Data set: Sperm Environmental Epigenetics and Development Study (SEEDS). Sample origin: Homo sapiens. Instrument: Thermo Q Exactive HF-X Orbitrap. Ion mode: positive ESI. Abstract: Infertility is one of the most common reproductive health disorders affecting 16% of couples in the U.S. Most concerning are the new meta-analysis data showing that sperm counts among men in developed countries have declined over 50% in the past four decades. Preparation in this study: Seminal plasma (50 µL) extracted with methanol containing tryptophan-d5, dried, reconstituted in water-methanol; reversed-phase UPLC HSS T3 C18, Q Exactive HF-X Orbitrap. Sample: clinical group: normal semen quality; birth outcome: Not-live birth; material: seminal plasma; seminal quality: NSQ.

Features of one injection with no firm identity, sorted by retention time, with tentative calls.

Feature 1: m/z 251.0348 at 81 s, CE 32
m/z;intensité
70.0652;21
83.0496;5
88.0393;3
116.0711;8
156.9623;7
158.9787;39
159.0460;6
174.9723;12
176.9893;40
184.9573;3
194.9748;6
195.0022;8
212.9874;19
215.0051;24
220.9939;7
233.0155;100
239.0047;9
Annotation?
Fragments with one fitting formula: 116.0711 C5H10NO2+, 70.0652 C4H8N+. Often a marker: 70.0652 (proline immonium); isomers are possible. The spectrum may be mixed.

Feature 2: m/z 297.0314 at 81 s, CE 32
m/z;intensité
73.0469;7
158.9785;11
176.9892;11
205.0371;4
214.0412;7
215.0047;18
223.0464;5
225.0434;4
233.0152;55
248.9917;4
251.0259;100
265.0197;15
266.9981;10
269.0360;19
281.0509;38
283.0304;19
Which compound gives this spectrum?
Mass differences fit CH2O2 to 251.0259, CH2O2 + H2O to 233.0152. The spectrum may be mixed.

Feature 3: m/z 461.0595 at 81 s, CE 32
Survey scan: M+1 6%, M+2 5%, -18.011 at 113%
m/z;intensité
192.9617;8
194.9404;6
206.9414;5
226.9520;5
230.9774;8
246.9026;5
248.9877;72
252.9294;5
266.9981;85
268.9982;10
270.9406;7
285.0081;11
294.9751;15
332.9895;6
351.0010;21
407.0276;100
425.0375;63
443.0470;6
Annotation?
Mass differences fit 2 H2O to 425.0375, 3 H2O to 407.0276.

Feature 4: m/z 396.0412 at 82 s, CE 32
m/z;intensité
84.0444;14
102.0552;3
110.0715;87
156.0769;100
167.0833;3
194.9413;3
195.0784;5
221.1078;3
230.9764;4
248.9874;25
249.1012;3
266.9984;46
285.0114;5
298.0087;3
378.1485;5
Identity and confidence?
Reads as siloxane background ion. This scan alone may not settle the call. The spectrum may be mixed.

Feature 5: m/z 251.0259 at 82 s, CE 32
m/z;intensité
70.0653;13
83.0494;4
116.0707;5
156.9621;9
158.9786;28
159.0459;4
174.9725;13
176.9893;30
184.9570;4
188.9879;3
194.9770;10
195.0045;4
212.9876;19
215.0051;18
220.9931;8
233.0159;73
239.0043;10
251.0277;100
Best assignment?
Mass differences fit H2O to 233.0159. The spectrum may be mixed.

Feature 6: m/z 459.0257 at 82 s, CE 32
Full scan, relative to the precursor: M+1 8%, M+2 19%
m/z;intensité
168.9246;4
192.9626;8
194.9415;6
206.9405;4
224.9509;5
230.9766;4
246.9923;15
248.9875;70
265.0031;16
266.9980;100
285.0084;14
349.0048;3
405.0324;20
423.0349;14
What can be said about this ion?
Reads as siloxane background ion.

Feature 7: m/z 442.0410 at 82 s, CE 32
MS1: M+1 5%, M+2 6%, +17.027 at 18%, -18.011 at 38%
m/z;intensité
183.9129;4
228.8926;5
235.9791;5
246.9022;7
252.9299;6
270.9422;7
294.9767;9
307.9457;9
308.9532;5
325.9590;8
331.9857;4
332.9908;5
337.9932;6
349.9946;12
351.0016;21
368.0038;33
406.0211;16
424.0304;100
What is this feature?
Probably not a sample metabolite as such: iron adduct ion, FeC10H25NO12Cl+.

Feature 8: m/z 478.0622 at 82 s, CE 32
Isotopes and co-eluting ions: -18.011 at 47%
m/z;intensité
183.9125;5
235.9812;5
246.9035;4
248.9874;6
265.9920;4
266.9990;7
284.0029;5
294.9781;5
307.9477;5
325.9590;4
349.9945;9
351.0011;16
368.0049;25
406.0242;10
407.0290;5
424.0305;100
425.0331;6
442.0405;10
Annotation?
Mass differences fit 2 H2O to 442.0405, 3 H2O to 424.0305.

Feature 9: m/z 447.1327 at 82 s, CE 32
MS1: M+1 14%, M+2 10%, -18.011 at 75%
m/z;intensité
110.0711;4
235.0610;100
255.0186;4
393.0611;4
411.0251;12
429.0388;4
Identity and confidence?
Formula candidates: C20H23N4O6S+ (59% of fragment height).

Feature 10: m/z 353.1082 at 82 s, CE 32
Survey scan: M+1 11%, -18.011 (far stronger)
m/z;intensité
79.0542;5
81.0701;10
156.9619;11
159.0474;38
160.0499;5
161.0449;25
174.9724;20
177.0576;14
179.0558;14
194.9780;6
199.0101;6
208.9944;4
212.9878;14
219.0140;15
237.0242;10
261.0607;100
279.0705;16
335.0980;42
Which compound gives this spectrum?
Mass differences fit H2O to 335.0980. Fragments with one fitting formula: 161.0449 C6H9O5+, 81.0701 C6H9+, 79.0542 C6H7+.

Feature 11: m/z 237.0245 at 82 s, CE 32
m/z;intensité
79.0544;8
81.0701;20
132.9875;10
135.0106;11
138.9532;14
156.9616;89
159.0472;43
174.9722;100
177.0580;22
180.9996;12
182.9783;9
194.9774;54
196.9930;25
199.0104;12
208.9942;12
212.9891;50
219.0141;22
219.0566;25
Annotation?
Probably not a sample metabolite as such: iron adduct ion, FeC7H17O3S+. The spectrum may be mixed.

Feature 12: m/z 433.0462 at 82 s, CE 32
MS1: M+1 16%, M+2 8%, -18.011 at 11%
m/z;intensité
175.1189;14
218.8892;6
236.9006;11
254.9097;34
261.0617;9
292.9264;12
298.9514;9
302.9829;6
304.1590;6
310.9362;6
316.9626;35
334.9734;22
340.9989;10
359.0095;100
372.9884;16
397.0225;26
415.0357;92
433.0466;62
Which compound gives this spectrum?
Mass differences fit H2O to 415.0357.

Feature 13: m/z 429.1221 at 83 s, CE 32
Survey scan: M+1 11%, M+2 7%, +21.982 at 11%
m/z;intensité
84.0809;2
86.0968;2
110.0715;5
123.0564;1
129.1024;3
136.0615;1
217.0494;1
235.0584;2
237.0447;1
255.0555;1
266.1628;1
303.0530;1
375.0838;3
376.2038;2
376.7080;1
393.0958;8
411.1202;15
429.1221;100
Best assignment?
Fragments with one fitting formula: 136.0615 C5H6N5+, 129.1024 C6H13N2O+, 110.0715 C5H8N3+, 86.0968 C5H12N+, 84.0809 C5H10N+. Often a marker: 110.0715 (histidine immonium); isomers are possible.

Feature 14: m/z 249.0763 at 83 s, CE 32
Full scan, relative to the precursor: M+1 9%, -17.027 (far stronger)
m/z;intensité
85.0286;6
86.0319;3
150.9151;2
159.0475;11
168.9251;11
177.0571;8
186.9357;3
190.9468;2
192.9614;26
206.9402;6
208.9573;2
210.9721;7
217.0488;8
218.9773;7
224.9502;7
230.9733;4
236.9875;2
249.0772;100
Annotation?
Fragments with one fitting formula: 85.0286 C4H5O2+.

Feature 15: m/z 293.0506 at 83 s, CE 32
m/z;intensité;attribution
79.0543;13;C6H7+
81.0700;21;C6H9+
83.0493;13;C5H7O+
156.9616;20;CHO9+ (loss of C9H12O)
159.0474;15;
174.9727;100;CH3O10+ (loss of C9H10)
177.0582;11;
184.9569;14;C2HO10+ (loss of C8H12)
194.9781;40;C4H3O9+ (loss of C6H10O)
208.9944;11;
212.9881;82;C4H5O10+ (loss of C6H8)
219.0149;14;
220.9942;22;
237.0245;25;C7H9O9+ (loss of C3H4O)
239.0035;21;C6H7O10+ (loss of C4H6)
251.0035;39;C7H7O10+ (loss of C3H6)
263.0398;24;C9H11O9+ (loss of CH2O)
293.0512;78;precursor
What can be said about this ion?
Best ion formula, uncertain: C10H13O10+. Another ion of the same compound would help confirm this.

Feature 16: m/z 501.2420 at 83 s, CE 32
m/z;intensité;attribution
70.0653;12;C4H8N+
112.0874;7;C5H10N3+
115.0873;6;C5H11N2O+
116.0711;6;C5H10NO2+
195.0794;6;C12H9N3+•
196.0626;7;C10H6N5+
209.1032;4;C9H13N4O2+
212.1037;5;C9H14N3O3+
213.0885;7;C10H9N6+
226.1287;4;C8H20NO6+
235.0611;29;
255.1083;24;
272.1361;13;C10H18N5O4+
289.1641;6;
369.1586;4;
386.2110;16;
404.1886;13;C14H26N7O7+ (loss of C5H7NO)
501.2394;100;precursor
Which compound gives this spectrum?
C19H33N8O8+; most likely C19H32N8O8 as [M+H]+. No structure assigned. This scan alone may not settle the call.
Ranked candidates for C19H32N8O8 [M+H]+: N=C(N)NCCCC(NC(=O)C(N)CC(=O)O)C(=O)NC(CC(N)=O)C(=O)N1CCCC1C(=O)O (in silico) 0.19 | not listed 0.81

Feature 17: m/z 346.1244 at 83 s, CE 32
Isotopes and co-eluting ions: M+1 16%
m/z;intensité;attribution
56.0498;33;C3H6N+
168.0768;14;C7H10N3O2+ (loss of C6H10O6)
197.0557;23;C8H9N2O4+ (loss of C5H11NO4)
214.0822;100;C8H12N3O4+ (loss of C5H8O4)
346.1241;18;precursor
Annotation?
Tentatively 3-(3-amino-3-carboxypropyl)uridine, NC(CCn1c(=O)ccn(C2OC(CO)C(O)C2O)c1=O)C(=O)O (C13H19N3O8, [M+H]+).
Ranked candidates for C13H19N3O8 [M+H]+: 3-(3-amino-3-carboxypropyl)uridine, NC(CCn1c(=O)ccn(C2OC(CO)C(O)C2O)c1=O)C(=O)O 0.66 | not listed 0.34

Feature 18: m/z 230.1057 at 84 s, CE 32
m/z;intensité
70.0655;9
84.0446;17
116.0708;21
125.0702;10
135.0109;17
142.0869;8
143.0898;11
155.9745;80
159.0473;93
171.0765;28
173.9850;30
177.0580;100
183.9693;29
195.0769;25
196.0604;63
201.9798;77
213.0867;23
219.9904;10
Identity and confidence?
Fragments with one fitting formula: 84.0446 C4H6NO+, 70.0655 C4H8N+. Often a marker: 84.0446 (glutamate or glutamine fragment); isomers are possible. The spectrum may be mixed.

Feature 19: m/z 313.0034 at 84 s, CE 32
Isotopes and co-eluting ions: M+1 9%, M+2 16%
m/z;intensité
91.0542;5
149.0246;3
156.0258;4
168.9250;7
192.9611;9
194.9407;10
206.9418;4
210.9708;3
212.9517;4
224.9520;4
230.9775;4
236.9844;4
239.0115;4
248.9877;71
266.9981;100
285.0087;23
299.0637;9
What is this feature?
Reads as siloxane background ion.

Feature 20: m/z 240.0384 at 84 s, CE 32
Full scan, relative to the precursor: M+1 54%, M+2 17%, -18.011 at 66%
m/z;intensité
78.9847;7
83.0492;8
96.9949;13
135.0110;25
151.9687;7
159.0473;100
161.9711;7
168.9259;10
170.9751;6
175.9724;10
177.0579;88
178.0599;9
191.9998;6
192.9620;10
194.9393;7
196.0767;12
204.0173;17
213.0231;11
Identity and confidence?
Mass differences fit 2 H2O to 204.0173.

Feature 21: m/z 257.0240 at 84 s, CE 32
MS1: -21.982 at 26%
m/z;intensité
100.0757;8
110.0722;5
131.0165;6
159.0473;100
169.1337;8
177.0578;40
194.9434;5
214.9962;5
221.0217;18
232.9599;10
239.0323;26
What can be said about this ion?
Mass differences fit HPO3 to 177.0578, H3PO4 to 159.0473.

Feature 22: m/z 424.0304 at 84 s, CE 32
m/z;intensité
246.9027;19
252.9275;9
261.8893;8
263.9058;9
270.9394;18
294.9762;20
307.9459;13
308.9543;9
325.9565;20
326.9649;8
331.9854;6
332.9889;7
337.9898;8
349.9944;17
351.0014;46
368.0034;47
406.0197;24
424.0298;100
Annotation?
Reads as inorganic or metal-containing ion.

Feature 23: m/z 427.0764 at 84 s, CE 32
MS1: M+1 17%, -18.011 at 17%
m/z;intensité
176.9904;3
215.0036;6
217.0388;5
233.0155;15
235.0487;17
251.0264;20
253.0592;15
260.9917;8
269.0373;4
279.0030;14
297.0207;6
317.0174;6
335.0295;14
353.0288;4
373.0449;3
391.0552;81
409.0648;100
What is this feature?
Mass differences fit 2 H2O to 391.0552.

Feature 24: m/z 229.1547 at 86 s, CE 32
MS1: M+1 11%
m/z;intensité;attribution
58.0654;1;C3H8N+ (loss of C8H13NO3)
60.0812;1;C3H10N+ (loss of C8H11NO3)
70.0653;4;C4H8N+ (loss of C7H13NO3)
72.9372;1;
84.0446;2;C4H6NO+ (loss of C7H15NO2)
99.9476;1;
114.0550;1;C5H8NO2+ (loss of C6H13NO)
116.0703;1;C5H10NO2+ (loss of C6H11NO)
124.0754;2;C7H10NO+ (loss of C4H11NO2)
142.0865;13;C7H12NO2+ (loss of C4H9NO)
155.9743;7;
170.0825;1;
173.9845;2;
183.9689;3;
201.9797;6;
210.9924;1;
219.9898;1;
229.1548;100;precursor
What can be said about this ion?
Best ion formula, uncertain: C11H21N2O3+. Likely class: Carboxylic acids and derivatives.

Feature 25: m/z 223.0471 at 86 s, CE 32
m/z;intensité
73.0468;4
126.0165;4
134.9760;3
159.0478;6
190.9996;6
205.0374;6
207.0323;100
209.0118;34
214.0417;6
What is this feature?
Reads as metal adduct ion. The spectrum may be mixed.
